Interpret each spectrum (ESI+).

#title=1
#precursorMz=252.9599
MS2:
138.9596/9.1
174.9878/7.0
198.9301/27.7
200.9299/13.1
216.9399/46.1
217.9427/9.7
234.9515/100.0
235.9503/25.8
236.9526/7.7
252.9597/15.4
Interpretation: Likely inorganic or metal-containing ion. Estimated probability 0.80. RT 56 s.

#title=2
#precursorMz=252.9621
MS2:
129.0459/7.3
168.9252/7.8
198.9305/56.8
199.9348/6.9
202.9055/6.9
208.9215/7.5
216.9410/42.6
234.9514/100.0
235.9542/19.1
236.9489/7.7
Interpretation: Likely inorganic or metal-containing ion. Estimated probability 0.80. RT 67 s.

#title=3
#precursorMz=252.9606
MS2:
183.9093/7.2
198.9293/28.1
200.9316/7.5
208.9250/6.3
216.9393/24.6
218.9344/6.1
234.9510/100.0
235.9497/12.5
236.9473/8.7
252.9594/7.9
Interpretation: Likely inorganic or metal-containing ion. This scan alone may not settle the call. Estimated probability 0.70. RT 68 s.

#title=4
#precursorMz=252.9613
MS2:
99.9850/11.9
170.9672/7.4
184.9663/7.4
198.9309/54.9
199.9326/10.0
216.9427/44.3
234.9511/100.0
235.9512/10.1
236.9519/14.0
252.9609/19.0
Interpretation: Likely inorganic or metal-containing ion. This scan alone may not settle the call. Estimated probability 0.77. RT 92 s.

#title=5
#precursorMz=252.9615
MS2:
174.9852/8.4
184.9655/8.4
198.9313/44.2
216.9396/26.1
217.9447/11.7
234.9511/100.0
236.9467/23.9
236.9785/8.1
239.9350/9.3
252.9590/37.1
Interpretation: Likely inorganic or metal-containing ion. This scan alone may not settle the call. Estimated probability 0.78. RT 97 s.

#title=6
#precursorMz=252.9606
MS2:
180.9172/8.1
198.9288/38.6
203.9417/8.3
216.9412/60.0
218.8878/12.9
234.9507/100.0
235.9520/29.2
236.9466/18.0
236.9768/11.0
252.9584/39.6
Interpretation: Likely inorganic or metal-containing ion. This scan alone may not settle the call. Estimated probability 0.78. RT 100 s.

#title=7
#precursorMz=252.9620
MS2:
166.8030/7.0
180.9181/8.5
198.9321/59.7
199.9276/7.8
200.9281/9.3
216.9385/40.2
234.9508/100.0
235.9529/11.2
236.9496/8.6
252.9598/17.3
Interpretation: Likely inorganic or metal-containing ion. This scan alone may not settle the call. Estimated probability 0.71. RT 108 s.

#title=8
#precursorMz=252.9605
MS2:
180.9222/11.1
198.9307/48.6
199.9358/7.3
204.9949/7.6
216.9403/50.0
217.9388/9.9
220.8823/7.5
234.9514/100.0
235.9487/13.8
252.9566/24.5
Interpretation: Likely inorganic or metal-containing ion. This scan alone may not settle the call. Estimated probability 0.77. RT 110 s.

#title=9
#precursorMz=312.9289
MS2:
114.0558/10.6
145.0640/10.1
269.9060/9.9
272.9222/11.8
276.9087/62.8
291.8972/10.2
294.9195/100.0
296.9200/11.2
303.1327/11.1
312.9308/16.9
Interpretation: Losses from the precursor: H2O to 294.9195, 2 H2O to 276.9087. No confident formula. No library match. RT 121 s.

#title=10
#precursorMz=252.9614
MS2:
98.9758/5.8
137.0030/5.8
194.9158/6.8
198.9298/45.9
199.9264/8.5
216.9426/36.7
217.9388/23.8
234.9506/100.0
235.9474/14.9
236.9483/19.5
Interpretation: Likely inorganic or metal-containing ion. Estimated probability 0.80. RT 132 s.

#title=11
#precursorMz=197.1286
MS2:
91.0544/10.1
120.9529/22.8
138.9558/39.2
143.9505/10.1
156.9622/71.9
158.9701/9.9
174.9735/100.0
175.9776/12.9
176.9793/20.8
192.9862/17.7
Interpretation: No confident formula. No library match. RT 189 s.

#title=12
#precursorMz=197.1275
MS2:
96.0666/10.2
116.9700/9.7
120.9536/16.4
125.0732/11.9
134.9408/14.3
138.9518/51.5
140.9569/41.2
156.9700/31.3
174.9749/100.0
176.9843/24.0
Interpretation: No confident formula. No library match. RT 198 s.

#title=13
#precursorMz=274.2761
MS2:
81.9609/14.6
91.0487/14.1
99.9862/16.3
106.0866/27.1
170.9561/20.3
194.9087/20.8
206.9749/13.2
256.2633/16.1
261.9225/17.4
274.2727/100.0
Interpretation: Tentative composition C16H36NO2+. This scan alone may not settle the call. Some main peaks are unassigned, so the spectrum may be mixed. RT 311 s.

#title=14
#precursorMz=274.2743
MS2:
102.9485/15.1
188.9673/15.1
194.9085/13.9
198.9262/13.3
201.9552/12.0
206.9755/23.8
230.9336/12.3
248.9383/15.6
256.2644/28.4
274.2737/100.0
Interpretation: Tentative composition C16H36NO2+. Some main peaks are unassigned, so the spectrum may be mixed. RT 311 s.

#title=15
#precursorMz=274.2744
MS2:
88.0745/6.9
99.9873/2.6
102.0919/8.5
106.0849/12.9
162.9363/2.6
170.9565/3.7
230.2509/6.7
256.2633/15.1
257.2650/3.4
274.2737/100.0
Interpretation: Tentative composition C16H36NO2+. RT 315 s.

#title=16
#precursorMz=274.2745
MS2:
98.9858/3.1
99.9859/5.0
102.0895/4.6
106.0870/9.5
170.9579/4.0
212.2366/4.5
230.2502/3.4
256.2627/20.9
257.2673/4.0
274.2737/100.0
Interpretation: Tentative composition C16H36NO2+. RT 316 s.

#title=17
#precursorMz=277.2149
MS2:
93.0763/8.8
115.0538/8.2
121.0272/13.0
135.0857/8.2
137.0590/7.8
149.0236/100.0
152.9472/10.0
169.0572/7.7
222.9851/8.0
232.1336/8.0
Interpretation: The ion is C18H29O2+. This scan alone may not settle the call. Some main peaks are unassigned, so the spectrum may be mixed. RT 452 s.

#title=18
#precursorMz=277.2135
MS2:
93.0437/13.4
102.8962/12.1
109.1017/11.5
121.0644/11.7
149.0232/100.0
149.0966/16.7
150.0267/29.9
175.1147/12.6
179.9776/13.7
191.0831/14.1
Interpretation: The ion is C16H30NaO2+. Another ion of the same compound would help confirm this. Some main peaks are unassigned, so the spectrum may be mixed. RT 486 s.

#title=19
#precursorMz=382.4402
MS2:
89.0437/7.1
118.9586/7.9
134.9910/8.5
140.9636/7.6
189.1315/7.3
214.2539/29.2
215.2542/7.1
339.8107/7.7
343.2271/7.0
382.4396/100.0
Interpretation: Tentative composition C26H56N+. RT 504 s.

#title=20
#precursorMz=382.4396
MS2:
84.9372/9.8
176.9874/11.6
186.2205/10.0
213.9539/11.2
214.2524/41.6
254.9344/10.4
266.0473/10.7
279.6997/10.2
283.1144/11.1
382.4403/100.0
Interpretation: Tentative composition C26H56N+. RT 507 s.

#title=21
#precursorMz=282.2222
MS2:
121.9408/5.1
134.0505/5.2
134.0687/5.1
134.0965/100.0 C9H12N+
135.0989/8.8
150.0267/7.0
170.0967/6.2 C12H12N+
210.1270/13.5 C15H16N+
211.1386/23.6
282.2232/62.1 C20H28N+ (precursor)
Interpretation: Tentatively DBDPA, CC(C)(C)c1ccc(Nc2ccc(C(C)(C)C)cc2)cc1 (C20H27N, [M+H]+). Likely class: Benzene and substituted derivatives. Estimated probability 0.56. RT 510 s.
Candidates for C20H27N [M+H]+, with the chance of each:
  DBDPA, CC(C)(C)c1ccc(Nc2ccc(C(C)(C)C)cc2)cc1 0.56
  N-phenyl-4-(2,4,4-trimethylpentan-2-yl)aniline, CC(C)(C)CC(C)(C)c1ccc(Nc2ccccc2)cc1 0.09
  something else 0.35

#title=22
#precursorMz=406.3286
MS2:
113.0942/10.2
138.1269/9.8 C9H16N+
140.0681/10.5
172.0895/12.7
180.8961/10.7
359.9465/12.0
360.3222/100.0 C24H42NO+
361.3242/17.6
369.1310/11.7
406.3246/24.6
Interpretation: Tentative composition C25H44NO3+. This scan alone may not settle the call. Estimated probability 0.70. RT 526 s.

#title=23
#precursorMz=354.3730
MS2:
87.0813/5.2 C5H11O+
107.0879/5.8
158.1525/8.1 C9H20NO+
219.1902/5.3
241.0863/5.2
284.2938/53.0 C18H38NO+
285.2993/9.6
335.1949/5.5
352.3540/7.2
354.3725/100.0 C23H48NO+ (precursor)
Interpretation: C23H48NO+; most likely C23H47NO as [M+H]+. No structure assigned. Likely class: Fatty Acyls. Estimated probability 0.80. RT 595 s.
Candidates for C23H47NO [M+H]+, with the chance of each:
  amylamine-C18:0, CCCCCCCCCCCCCCCCCC(=O)NCCCCC 0.09
  N-(3-methylbutyl)octadecanamide, CCCCCCCCCCCCCCCCCC(=O)NCCC(C)C 0.08
  something else 0.83

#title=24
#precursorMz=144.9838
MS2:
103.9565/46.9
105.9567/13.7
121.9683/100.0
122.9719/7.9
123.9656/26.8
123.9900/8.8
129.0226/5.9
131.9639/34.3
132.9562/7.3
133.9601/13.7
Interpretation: Likely inorganic or metal-containing ion. Estimated probability 0.80. RT 666 s.

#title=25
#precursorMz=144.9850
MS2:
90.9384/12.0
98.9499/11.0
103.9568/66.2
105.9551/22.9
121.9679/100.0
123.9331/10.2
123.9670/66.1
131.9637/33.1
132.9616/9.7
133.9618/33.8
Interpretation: Likely inorganic or metal-containing ion. Estimated probability 0.80. RT 698 s.

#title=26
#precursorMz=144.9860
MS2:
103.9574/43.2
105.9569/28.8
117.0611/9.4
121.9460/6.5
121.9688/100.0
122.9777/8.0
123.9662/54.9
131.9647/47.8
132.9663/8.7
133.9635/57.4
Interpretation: Likely inorganic or metal-containing ion. Estimated probability 0.80. RT 728 s.

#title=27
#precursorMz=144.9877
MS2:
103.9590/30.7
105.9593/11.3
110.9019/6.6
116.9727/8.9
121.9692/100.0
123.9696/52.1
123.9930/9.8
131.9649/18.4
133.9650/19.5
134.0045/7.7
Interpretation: Likely inorganic or metal-containing ion. Estimated probability 0.80. RT 792 s.

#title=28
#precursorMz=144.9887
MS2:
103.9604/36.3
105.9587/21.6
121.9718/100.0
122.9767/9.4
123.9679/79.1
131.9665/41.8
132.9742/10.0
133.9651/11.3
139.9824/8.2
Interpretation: Likely inorganic or metal-containing ion. Estimated probability 0.80. RT 824 s.

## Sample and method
Species: Homo sapiens
Mass spectrometer: maXis
Preparation in this study: Breast milk extracted with different solvents; C18 reversed-phase UHPLC, Bruker maXis Impact, positive mode LC-MS/MS.
Sample: method: C18 RP-UHPLC, positive mode, maXis Impact; material: breast milk; dilution factor: 100
Title: Breast Milk metabolomics - Solvent Screen
Keywords: Breast Milk
